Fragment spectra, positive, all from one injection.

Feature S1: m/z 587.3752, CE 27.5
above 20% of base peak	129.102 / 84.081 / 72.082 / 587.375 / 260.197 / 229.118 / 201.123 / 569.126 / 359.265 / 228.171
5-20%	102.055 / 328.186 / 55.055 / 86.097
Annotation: Low-mass fragments fit 129.102 C6H13N2O+, 102.055 C4H8NO2+, 86.097 C5H12N+, 84.081 C5H10N+.

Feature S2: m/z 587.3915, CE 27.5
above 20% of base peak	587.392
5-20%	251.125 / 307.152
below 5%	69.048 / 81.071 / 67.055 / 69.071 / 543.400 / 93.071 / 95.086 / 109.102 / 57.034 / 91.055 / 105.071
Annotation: Tentative composition C33H56NaO7+. This spectrum alone may not be enough to confirm it.
Peak assignments: 587.392 C33H56NaO7+ (precursor); 307.152 C15H24NaO5+; 251.125 C12H20NaO4+; 109.102 C8H13+; 105.071 C8H9+; 95.086 C7H11+; 93.071 C7H9+; 91.055 C7H7+; 81.071 C6H9+; 69.071 C5H9+; 67.055 C5H7+; 57.034 C3H5O+

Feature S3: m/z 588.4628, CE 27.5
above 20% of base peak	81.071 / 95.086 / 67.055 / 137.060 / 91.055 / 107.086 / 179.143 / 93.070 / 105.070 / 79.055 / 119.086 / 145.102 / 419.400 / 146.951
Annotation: Tentative composition C36H62NO5+.
Peak assignments: 179.143 C12H19O+; 145.102 C11H13+; 137.060 C8H9O2+; 119.086 C9H11+; 107.086 C8H11+; 105.070 C8H9+; 95.086 C7H11+; 93.070 C7H9+; 91.055 C7H7+; 81.071 C6H9+; 79.055 C6H7+; 67.055 C5H7+

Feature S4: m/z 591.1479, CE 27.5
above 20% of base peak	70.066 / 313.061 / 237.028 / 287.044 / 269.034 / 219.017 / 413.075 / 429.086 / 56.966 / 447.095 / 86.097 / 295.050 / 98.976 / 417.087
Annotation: Low-mass fragments fit 86.097 C5H12N+.

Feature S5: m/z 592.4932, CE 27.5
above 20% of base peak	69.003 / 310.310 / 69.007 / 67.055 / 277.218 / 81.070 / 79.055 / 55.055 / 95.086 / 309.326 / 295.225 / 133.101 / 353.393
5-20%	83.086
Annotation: Tentative composition C36H66NO5+. This spectrum alone may not be enough to confirm it.

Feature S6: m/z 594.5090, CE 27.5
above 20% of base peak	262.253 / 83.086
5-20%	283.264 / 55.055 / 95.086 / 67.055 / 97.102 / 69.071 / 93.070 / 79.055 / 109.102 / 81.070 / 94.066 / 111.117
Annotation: Tentative composition C36H68NO5+.
Peak assignments: 283.264 C18H35O2+; 262.253 C18H32N+; 111.117 C8H15+; 109.102 C8H13+; 97.102 C7H13+; 95.086 C7H11+; 94.066 C6H8N+; 93.070 C7H9+; 83.086 C6H11+; 81.070 C6H9+; 79.055 C6H7+; 69.071 C5H9+; 67.055 C5H7+; 55.055 C4H7+

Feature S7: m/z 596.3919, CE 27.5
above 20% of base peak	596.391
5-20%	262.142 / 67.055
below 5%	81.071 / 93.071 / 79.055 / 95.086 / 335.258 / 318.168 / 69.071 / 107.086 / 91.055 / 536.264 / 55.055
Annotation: Low-mass fragments fit 107.086 C8H11+, 95.086 C7H11+, 93.071 C7H9+, 91.055 C7H7+.

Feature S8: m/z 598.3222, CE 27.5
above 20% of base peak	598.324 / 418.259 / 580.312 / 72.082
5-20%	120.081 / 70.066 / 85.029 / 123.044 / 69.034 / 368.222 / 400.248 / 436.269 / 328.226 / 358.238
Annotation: Tentative composition C30H48NO11+.
Peak assignments: 598.324 C30H48NO11+ (precursor); 580.312 C30H46NO10+ (loss of H2O); 436.269 C24H38NO6+; 418.259 C24H36NO5+; 400.248 C24H34NO4+; 358.238 C22H32NO3+; 123.044 C7H7O2+; 120.081 C8H10N+; 85.029 C4H5O2+; 72.082 C4H10N+; 70.066 C4H8N+; 69.034 C4H5O+

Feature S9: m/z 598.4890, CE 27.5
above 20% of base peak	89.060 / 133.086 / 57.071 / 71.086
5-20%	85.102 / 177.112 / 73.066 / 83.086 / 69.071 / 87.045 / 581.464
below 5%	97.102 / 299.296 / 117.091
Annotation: Tentatively CCCCCCCCCCCCCCCOCCOCCOCCOCCOCCOCCOCCOCCO or a related isomer (C31H64O9, [M+NH4]+).
Possible structures for C31H64O9 [M+NH4]+ (probability): CCCCCCCCCCCCCCCOCCOCCOCCOCCOCCOCCOCCOCCO, p=0.64; something else, p=0.36
Peak assignments: 581.464 C31H65O9+ (loss of NH3); 117.091 C6H13O2+; 97.102 C7H13+; 87.045 C4H7O2+; 85.102 C6H13+; 83.086 C6H11+; 73.066 C4H9O+; 71.086 C5H11+; 69.071 C5H9+; 57.071 C4H9+

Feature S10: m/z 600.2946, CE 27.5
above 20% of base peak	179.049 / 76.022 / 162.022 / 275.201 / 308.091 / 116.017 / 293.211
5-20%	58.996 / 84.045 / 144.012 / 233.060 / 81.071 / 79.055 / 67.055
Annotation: Tentative composition C28H46N3O9S+. Class: Carboxylic acids and derivatives.
Peak assignments: 308.091 C10H18N3O6S+; 293.211 C18H29O3+; 275.201 C18H27O2+; 162.022 C5H8NO3S+; 144.012 C5H6NO2S+; 116.017 C4H6NOS+; 84.045 C4H6NO+; 81.071 C6H9+; 79.055 C6H7+; 76.022 C2H6NS+; 67.055 C5H7+; 58.996 C2H3S+

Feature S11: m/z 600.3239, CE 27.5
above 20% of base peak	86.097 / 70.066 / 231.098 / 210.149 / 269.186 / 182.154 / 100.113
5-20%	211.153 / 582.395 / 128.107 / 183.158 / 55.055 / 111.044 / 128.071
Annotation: Low-mass fragments fit 128.107 C7H14NO+, 128.071 C6H10NO2+, 111.044 C6H7O2+, 100.113 C6H14N+, 86.097 C5H12N+.

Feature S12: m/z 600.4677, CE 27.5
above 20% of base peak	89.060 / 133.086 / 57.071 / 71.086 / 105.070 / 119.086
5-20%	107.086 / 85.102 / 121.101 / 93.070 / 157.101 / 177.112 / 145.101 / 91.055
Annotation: Likely Polidocanol, CCCCCCCCCCCCOCCOCCOCCOCCOCCOCCOCCOCCOCCO or a close isomer (C30H62O10, [M+NH4]+).
Possible structures for C30H62O10 [M+NH4]+ (probability): Polidocanol, CCCCCCCCCCCCOCCOCCOCCOCCOCCOCCOCCOCCOCCO, p=0.78; something else, p=0.22
Peak assignments: 177.112 C8H17O4+; 157.101 C12H13+; 145.101 C11H13+; 133.086 C6H13O3+; 121.101 C9H13+; 119.086 C9H11+; 107.086 C8H11+; 105.070 C8H9+; 93.070 C7H9+; 91.055 C7H7+; 89.060 C4H9O2+; 85.102 C6H13+; 71.086 C5H11+; 57.071 C4H9+

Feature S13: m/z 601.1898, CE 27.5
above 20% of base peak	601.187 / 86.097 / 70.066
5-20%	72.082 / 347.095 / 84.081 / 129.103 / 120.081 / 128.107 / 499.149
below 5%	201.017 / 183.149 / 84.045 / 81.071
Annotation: Low-mass fragments fit 129.103 C6H13N2O+, 128.107 C7H14NO+, 120.081 C8H10N+, 86.097 C5H12N+, 84.081 C5H10N+, 84.045 C4H6NO+.

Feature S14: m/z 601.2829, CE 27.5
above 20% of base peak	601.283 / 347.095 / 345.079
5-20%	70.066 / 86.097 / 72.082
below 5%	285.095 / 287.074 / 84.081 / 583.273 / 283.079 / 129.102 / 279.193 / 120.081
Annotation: Mass differences fit H2O to 583.273. Low-mass fragments fit 129.102 C6H13N2O+, 120.081 C8H10N+, 86.097 C5H12N+, 84.081 C5H10N+.

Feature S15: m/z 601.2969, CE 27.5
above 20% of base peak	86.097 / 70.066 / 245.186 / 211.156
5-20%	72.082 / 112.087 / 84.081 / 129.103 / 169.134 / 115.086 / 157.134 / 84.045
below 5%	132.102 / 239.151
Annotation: Low-mass fragments fit 169.134 C9H17N2O+, 157.134 C8H17N2O+, 129.103 C6H13N2O+, 115.086 C5H11N2O+, 112.087 C5H10N3+, 86.097 C5H12N+, 84.081 C5H10N+.

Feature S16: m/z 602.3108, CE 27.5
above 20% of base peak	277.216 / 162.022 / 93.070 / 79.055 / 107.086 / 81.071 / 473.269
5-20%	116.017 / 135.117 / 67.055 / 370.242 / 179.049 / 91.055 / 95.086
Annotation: Likely formula C28H47N3O9S ([M+H]+, ion C28H48N3O9S+). Class: Carboxylic acids and derivatives.
Peak assignments: 473.269 C23H41N2O6S+; 370.242 C20H36NO3S+; 277.216 C18H29O2+; 162.022 C5H8NO3S+; 135.117 C10H15+; 116.017 C4H6NOS+; 107.086 C8H11+; 95.086 C7H11+; 93.070 C7H9+; 91.055 C7H7+; 81.071 C6H9+; 79.055 C6H7+; 67.055 C5H7+

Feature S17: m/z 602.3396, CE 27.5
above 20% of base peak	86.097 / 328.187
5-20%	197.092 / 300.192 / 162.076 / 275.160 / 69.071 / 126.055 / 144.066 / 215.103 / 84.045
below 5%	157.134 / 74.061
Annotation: Tentative composition C27H48N5O10+. This spectrum alone may not be enough to confirm it.
Possible structures for C27H47N5O10 [M+H]+ (probability): O=C1CCC(=O)N(O)CCCCCNC(=O)CCC(=O)N(O)CCCCCOC(=O)CCC(=O)N(O)CCCCCN1, p=0.13; something else, p=0.87
Peak assignments: 328.187 C15H26N3O5+; 300.192 C14H26N3O4+; 275.160 C12H23N2O5+; 215.103 C9H15N2O4+; 197.092 C9H13N2O3+; 162.076 C6H12NO4+; 157.134 C8H17N2O+; 144.066 C6H10NO3+; 126.055 C6H8NO2+; 86.097 C5H12N+; 84.045 C4H6NO+; 69.071 C5H9+

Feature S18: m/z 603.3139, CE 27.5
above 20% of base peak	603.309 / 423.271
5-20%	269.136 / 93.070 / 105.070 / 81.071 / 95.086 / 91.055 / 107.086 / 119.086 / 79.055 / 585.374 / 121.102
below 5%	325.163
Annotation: Low-mass fragments fit 121.102 C9H13+, 119.086 C9H11+, 107.086 C8H11+, 105.070 C8H9+, 95.086 C7H11+, 93.070 C7H9+.

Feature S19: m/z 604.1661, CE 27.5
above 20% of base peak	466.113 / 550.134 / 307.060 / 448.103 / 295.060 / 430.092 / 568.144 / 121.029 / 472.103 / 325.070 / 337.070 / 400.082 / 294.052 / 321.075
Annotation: Likely formula C28H29NO14 ([M+H]+, ion C28H30NO14+).
Peak assignments: 568.144 C28H26NO12+ (loss of 2 H2O); 550.134 C28H24NO11+ (loss of 3 H2O); 472.103 C26H18NO8+; 466.113 C24H20NO9+; 337.070 C19H13O6+; 325.070 C18H13O6+; 307.060 C18H11O5+; 295.060 C17H11O5+; 294.052 C17H10O5+•; 121.029 C7H5O2+

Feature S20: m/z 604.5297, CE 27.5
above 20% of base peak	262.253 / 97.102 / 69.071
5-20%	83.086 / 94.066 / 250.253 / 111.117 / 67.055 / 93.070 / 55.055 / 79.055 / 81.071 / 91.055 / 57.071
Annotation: Likely the lipid Cer 38:4;O3 (C38H69NO4, [M+H]+).
Peak assignments: 262.253 C18H32N+; 250.253 C17H32N+; 111.117 C8H15+; 97.102 C7H13+; 94.066 C6H8N+; 93.070 C7H9+; 91.055 C7H7+; 83.086 C6H11+; 81.071 C6H9+; 79.055 C6H7+; 69.071 C5H9+; 67.055 C5H7+; 57.071 C4H9+; 55.055 C4H7+

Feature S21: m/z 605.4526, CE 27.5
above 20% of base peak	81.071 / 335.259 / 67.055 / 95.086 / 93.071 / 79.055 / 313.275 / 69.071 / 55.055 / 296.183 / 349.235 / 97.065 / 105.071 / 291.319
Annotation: Tentative composition C35H61N2O6+.
Peak assignments: 349.235 C16H33N2O6+; 335.259 C21H35O3+; 313.275 C19H37O3+; 105.071 C8H9+; 97.065 C6H9O+; 95.086 C7H11+; 93.071 C7H9+; 81.071 C6H9+; 79.055 C6H7+; 69.071 C5H9+; 67.055 C5H7+; 55.055 C4H7+

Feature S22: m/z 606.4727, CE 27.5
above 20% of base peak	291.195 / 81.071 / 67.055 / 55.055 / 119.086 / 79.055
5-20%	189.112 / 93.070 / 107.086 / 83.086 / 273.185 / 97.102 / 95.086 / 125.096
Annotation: Likely formula C36H60O6 ([M+NH4]+, ion C36H64NO6+).
Peak assignments: 273.185 C18H25O2+; 189.112 C9H17O4+; 125.096 C8H13O+; 119.086 C9H11+; 107.086 C8H11+; 97.102 C7H13+; 95.086 C7H11+; 93.070 C7H9+; 83.086 C6H11+; 81.071 C6H9+; 79.055 C6H7+; 67.055 C5H7+; 55.055 C4H7+

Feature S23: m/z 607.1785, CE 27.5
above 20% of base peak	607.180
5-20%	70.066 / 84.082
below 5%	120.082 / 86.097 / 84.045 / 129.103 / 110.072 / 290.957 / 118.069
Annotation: Low-mass fragments fit 129.103 C6H13N2O+, 110.072 C5H8N3+.

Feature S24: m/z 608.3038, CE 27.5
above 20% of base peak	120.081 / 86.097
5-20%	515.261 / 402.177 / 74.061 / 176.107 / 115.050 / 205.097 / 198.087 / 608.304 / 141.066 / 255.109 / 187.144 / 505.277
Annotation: Low-mass fragments fit 141.066 C6H9N2O2+, 120.081 C8H10N+, 115.050 C4H7N2O2+, 86.097 C5H12N+. Candidate ion formulas, none certain: C27H42N7O9+ (score 0.11, explains 91%).

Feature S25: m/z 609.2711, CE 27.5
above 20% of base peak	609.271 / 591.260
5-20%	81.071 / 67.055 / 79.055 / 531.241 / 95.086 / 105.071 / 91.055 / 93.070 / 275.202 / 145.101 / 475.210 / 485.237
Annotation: Tentative composition C35H37N4O6+.
Peak assignments: 609.271 C35H37N4O6+ (precursor); 591.260 C35H35N4O5+ (loss of H2O); 531.241 C33H31N4O3+ (loss of C2H6O3); 485.237 C34H31NO2+•; 475.210 C27H29N3O5+•; 275.202 C18H27O2+; 145.101 C11H13+; 105.071 C8H9+; 95.086 C7H11+; 93.070 C7H9+; 91.055 C7H7+; 81.071 C6H9+; 79.055 C6H7+; 67.055 C5H7+

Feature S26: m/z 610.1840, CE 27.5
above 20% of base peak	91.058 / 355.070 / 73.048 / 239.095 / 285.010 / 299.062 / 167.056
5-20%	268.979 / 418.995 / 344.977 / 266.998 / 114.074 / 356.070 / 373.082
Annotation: Likely siloxane background ion.

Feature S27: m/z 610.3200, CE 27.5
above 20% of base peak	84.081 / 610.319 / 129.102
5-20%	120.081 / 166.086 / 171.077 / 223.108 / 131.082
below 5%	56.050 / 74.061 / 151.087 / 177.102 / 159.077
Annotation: Low-mass fragments fit 171.077 C7H11N2O3+, 131.082 C5H11N2O2+, 129.102 C6H13N2O+, 120.081 C8H10N+, 84.081 C5H10N+.

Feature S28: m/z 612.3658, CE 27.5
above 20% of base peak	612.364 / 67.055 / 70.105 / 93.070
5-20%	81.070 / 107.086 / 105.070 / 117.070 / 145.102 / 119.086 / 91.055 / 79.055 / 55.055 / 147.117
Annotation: Low-mass fragments fit 147.117 C11H15+, 145.102 C11H13+, 119.086 C9H11+, 117.070 C9H9+, 105.070 C8H9+, 93.070 C7H9+, 81.070 C6H9+, 79.055 C6H7+.

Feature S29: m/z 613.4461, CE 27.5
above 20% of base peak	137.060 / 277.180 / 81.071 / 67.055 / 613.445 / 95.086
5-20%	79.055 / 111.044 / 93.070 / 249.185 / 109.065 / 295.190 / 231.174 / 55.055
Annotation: Tentative composition C38H61O6+.
Peak assignments: 613.445 C38H61O6+ (precursor); 295.190 C17H27O4+; 277.180 C17H25O3+; 249.185 C16H25O2+; 231.174 C16H23O+; 137.060 C8H9O2+; 111.044 C6H7O2+; 109.065 C7H9O+; 95.086 C7H11+; 93.070 C7H9+; 81.071 C6H9+; 79.055 C6H7+; 67.055 C5H7+; 55.055 C4H7+
